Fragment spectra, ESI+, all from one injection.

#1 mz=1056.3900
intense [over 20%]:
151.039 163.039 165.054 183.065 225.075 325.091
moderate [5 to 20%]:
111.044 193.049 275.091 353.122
Best ion formula, uncertain: C48H66NO25+. Observed at 294 s.
Fragment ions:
  325.091 = C15H17O8+
  275.091 = C15H15O5+
  225.075 = C11H13O5+
  193.049 = C10H9O4+
  183.065 = C9H11O4+
  165.054 = C9H9O3+
  163.039 = C9H7O3+
  151.039 = C8H7O3+
  111.044 = C6H7O2+

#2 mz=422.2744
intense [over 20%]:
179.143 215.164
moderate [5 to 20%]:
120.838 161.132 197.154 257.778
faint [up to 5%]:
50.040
Tentative formulas, best first: C20H40NO8+ 0.83. The first would be C20H36O8 as [M+NH4]+. Assuming C20H40NO8+: peaks explained: 215.164 C12H23O3+, 197.154 C12H21O2+, 179.143 C12H19O+, 161.132 C12H17+. Observed at 308 s.

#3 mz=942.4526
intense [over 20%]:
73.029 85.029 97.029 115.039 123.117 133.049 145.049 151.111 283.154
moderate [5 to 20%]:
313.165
Fragments with one fitting formula: 151.111 C10H15O+, 133.049 C5H9O4+, 123.117 C9H15+, 115.039 C5H7O3+, 97.029 C5H5O2+, 85.029 C4H5O2+. Observed at 332 s.

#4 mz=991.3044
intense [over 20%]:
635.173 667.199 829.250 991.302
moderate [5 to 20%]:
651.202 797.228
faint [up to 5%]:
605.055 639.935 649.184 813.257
Best ion formula, uncertain: C44H56NaO24+. Observed at 334 s.
Fragment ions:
  991.302 = C44H56NaO24+ precursor
  829.250 = C38H46NaO19+
  797.228 = C37H42NaO18+
  667.199 = C32H36NaO14+
  651.202 = C32H36NaO13+
  635.173 = C31H32NaO13+

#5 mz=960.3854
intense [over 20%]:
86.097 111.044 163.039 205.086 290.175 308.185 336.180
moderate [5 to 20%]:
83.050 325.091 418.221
Fragments with one fitting formula: 111.044 C6H7O2+, 86.097 C5H12N+. Often a marker: 86.097 (leucine or isoleucine immonium); isomers are possible. Observed at 338 s.

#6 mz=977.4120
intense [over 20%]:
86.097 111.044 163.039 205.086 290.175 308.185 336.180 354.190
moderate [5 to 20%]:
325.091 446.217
Fragments with one fitting formula: 111.044 C6H7O2+, 86.097 C5H12N+. Often a marker: 86.097 (leucine or isoleucine immonium); isomers are possible. Observed at 338 s.

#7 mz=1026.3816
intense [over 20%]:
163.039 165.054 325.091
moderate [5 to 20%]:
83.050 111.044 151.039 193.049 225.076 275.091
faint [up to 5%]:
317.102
Fragments with one fitting formula: 111.044 C6H7O2+, 83.050 C5H7O+. Observed at 344 s.

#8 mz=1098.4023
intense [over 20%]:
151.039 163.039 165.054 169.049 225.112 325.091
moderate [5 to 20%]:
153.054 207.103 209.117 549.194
Fragments with one fitting formula: 169.049 C8H9O4+, 153.054 C8H9O3+. Observed at 346 s.

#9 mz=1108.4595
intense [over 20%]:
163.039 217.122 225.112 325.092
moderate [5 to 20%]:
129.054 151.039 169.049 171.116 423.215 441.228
Fragments with one fitting formula: 171.116 C13H15+, 129.054 C6H9O3+. Observed at 364 s.

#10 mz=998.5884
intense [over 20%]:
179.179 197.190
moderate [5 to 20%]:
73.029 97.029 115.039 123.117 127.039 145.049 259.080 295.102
Likely formula C24H42O10 ([2M+NH4]+, ion C48H88NO20+). This ion alone may not settle the call. Observed at 377 s.
Fragment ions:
  295.102 = C11H19O9+
  259.080 = C11H15O7+
  197.190 = C13H25O+
  179.179 = C13H23+
  145.049 = C6H9O4+
  127.039 = C6H7O3+
  123.117 = C9H15+
  115.039 = C5H7O3+
  97.029 = C5H5O2+
  73.029 = C3H5O2+

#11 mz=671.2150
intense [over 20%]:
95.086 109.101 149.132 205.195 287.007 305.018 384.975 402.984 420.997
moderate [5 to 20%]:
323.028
Fragments with one fitting formula: 149.132 C11H17+, 109.101 C8H13+, 95.086 C7H11+. Observed at 410 s.

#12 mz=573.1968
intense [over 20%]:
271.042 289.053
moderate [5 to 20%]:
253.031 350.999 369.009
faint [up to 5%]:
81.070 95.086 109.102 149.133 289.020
Best ion formula, uncertain: C24H38NaO12S+. Observed at 412 s.
Fragment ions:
  369.009 = C9H14NaO12S+
  350.999 = C9H12NaO11S+
  289.020 = C10H9O10+
  149.133 = C11H17+
  95.086 = C7H11+

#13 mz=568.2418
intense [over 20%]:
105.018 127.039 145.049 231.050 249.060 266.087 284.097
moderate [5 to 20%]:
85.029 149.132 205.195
Best ion formula, uncertain: C24H42NO12S+. Observed at 412 s.
Fragment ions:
  284.097 = C9H18NO9+
  266.087 = C9H16NO8+
  249.060 = C9H13O8+
  231.050 = C9H11O7+
  205.195 = C15H25+
  149.132 = C11H17+
  145.049 = C6H9O4+
  127.039 = C6H7O3+
  105.018 = C3H5O4+
  85.029 = C4H5O2+

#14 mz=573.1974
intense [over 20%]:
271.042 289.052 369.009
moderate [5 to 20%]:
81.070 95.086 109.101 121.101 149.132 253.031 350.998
Best ion formula, uncertain: C24H38NaO12S+. Observed at 438 s.
Fragment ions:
  369.009 = C9H14NaO12S+
  149.132 = C11H17+
  121.101 = C9H13+
  109.101 = C8H13+
  95.086 = C7H11+
  81.070 = C6H9+

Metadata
Species: Osmanthus fragrans
Instrument: Orbitrap Fusion
Material: flower
Setting: botanical garden, adult live plants
Study: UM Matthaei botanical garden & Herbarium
